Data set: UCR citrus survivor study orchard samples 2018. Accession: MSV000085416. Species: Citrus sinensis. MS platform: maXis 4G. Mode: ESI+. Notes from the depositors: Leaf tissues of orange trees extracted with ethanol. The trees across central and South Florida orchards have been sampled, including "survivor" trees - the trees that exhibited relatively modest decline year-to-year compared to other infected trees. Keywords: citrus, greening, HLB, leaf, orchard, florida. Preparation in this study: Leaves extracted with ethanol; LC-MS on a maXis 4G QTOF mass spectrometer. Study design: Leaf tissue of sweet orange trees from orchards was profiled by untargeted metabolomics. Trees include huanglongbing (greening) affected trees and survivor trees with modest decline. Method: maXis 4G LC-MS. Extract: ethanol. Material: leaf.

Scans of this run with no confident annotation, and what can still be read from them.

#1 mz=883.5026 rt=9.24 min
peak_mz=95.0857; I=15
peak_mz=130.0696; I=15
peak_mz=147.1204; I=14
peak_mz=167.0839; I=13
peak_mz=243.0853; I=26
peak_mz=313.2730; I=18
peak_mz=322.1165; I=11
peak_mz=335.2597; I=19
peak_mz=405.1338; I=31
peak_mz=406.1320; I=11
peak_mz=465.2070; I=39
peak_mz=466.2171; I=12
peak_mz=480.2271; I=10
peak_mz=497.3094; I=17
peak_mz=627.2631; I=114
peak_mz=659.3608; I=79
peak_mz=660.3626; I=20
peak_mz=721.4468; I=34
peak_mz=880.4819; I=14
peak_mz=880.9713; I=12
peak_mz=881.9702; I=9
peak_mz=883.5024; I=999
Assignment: Precursor loses C6H10O5 to 721.4468. By mass alone: 95.0857 C7H11+. Formula: undetermined. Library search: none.

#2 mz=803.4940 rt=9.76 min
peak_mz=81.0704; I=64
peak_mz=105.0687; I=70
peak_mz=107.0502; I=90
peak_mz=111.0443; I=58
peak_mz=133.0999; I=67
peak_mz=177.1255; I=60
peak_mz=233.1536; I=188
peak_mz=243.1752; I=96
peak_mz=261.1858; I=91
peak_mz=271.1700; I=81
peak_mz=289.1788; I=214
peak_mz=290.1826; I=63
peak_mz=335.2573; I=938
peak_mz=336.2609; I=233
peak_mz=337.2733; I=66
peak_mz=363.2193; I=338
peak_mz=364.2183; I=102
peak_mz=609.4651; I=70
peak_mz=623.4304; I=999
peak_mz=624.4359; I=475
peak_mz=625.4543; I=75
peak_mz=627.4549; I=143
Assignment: Precursor loses C6H12O6 to 623.4304. By mass alone: 111.0443 C6H7O2+, 81.0704 C6H9+. Formula: undetermined. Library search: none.

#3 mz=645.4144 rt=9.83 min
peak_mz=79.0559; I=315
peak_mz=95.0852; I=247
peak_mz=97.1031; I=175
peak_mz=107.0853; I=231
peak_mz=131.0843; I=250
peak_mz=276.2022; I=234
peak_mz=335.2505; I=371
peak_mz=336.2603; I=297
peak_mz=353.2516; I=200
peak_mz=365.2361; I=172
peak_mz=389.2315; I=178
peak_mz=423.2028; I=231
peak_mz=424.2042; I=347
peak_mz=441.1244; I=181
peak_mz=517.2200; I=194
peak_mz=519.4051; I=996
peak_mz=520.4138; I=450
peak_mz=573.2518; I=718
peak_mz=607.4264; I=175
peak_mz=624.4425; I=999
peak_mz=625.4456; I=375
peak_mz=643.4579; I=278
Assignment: By mass alone: 107.0853 C8H11+, 95.0852 C7H11+. Formula: undetermined. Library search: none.
